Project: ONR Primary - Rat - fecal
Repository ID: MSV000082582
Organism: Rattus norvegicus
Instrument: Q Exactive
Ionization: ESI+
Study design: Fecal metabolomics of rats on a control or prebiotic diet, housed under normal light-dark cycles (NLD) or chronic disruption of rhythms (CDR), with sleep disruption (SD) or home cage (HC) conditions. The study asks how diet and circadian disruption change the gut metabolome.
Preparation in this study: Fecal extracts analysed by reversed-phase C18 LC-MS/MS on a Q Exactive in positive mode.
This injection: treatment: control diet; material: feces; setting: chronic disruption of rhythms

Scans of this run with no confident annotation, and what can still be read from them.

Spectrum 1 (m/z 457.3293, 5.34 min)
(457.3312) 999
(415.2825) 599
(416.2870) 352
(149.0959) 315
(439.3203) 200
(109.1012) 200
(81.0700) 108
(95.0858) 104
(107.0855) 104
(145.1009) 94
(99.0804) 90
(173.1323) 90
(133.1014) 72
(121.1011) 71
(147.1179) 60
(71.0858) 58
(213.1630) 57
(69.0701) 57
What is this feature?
Best ion formula, uncertain: C29H45O4+. This scan alone may not settle the call. Estimated probability 0.80.
Structure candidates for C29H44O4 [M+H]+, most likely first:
CC(C)=CCCC1=C2C(CC3(C)C2CC(O)C2C4(C)CCC(O)C(C)C4CCC23C)OC1=O, p=22%
CC1(C)CC2C3=CCC4C5(C)CCC(O)C(C)(C=O)C5CCC4(C)C3(C)CC(=O)C2CC1O, p=3%
none of these, p=75%
Peak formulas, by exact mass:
m/z 69.0701 C5H9+
m/z 71.0858 C5H11+
m/z 81.0700 C6H9+
m/z 95.0858 C7H11+
m/z 99.0804 C6H11O+
m/z 107.0855 C8H11+
m/z 109.1012 C8H13+
m/z 121.1011 C9H13+
m/z 133.1014 C10H13+
m/z 145.1009 C11H13+
m/z 147.1179 C11H15+
m/z 149.0959 C10H13O+
m/z 173.1323 C13H17+
m/z 213.1630 C16H21+
m/z 439.3203 C29H43O3+ loss of H2O
m/z 457.3312 C29H45O4+ (precursor)

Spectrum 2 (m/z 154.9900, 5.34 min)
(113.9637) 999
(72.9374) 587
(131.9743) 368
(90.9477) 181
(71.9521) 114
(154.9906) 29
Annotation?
Likely inorganic or metal-containing ion. Estimated probability 0.80.

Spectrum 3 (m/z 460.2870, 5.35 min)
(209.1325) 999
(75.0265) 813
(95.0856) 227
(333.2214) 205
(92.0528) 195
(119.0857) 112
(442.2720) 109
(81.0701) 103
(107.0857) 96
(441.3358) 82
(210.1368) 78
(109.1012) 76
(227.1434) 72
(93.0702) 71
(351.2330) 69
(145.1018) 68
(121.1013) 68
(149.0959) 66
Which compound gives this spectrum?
Candidate ion formulas, none certain: C27H42NO3S+, score 0.47. By mass alone: 145.1018 C11H13+, 121.1013 C9H13+, 119.0857 C9H11+, 109.1012 C8H13+, 107.0857 C8H11+, 95.0856 C7H11+, 93.0702 C7H9+, 81.0701 C6H9+.

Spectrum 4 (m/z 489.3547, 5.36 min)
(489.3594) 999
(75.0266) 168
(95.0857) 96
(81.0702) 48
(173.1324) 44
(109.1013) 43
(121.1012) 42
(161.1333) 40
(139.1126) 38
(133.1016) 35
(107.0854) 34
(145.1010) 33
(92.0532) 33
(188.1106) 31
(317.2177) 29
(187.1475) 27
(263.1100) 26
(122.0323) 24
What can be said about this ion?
Best ion formula, uncertain: C30H49O5+. The call may need more than this one scan. Estimated probability 0.58.
Peak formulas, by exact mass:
m/z 81.0702 C6H9+
m/z 95.0857 C7H11+
m/z 107.0854 C8H11+
m/z 109.1013 C8H13+
m/z 121.1012 C9H13+
m/z 133.1016 C10H13+
m/z 139.1126 C9H15O+
m/z 145.1010 C11H13+
m/z 161.1333 C12H17+
m/z 173.1324 C13H17+
m/z 187.1475 C14H19+
m/z 489.3594 C30H49O5+ (precursor)

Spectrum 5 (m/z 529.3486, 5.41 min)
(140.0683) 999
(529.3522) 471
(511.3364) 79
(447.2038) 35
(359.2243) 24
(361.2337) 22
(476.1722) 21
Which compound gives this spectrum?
Best ion formula, uncertain: C30H50NaO6+. This scan alone may not settle the call. Some main peaks are unassigned, so the spectrum may be mixed.

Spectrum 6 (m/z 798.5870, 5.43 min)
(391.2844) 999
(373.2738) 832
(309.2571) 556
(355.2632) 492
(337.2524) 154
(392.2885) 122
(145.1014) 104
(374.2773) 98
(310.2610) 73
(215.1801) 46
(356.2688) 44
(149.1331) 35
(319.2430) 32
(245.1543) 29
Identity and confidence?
Likely 12-Ketolithocholic acid, CC(CCC(=O)O)C1CCC2C3CCC4CC(O)CCC4(C)C3CC(=O)C12C or a close isomer (C24H38O4, [2M+NH4]+). Likely class: Steroids and steroid derivatives. Another ion of the same compound would help confirm this. Estimated probability 0.78.
Peak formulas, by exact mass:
m/z 145.1014 C11H13+
m/z 215.1801 C16H23+
m/z 309.2571 C23H33+
m/z 337.2524 C24H33O+
m/z 355.2632 C24H35O2+
m/z 373.2738 C24H37O3+
m/z 391.2844 C24H39O4+

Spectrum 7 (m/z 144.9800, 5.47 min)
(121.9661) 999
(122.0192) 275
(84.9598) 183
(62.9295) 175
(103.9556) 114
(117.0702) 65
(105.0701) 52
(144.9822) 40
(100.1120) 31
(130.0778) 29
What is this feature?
Likely inorganic or metal-containing ion. Estimated probability 0.80.

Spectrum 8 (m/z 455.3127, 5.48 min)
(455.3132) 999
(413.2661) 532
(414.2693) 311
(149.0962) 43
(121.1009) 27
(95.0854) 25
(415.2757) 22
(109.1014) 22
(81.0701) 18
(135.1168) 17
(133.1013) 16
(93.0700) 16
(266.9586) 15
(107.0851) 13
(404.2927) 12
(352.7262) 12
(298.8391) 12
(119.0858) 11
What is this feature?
Best ion formula, uncertain: C27H44NaO4+. This scan alone may not settle the call. Estimated probability 0.89.
Structure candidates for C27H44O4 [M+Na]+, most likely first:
Calcitetrol, C=C1C(=CC=C2CCCC3(C)C2CCC3C(C)CCC(O)C(C)(C)O)CC(O)CC1O, p=21%
none of these, p=79%
Peak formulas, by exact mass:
m/z 95.0854 C7H11+
m/z 109.1014 C8H13+
m/z 121.1009 C9H13+
m/z 149.0962 C10H13O+
m/z 413.2661 C24H38NaO4+ loss of C3H6
m/z 455.3132 C27H44NaO4+ (precursor)
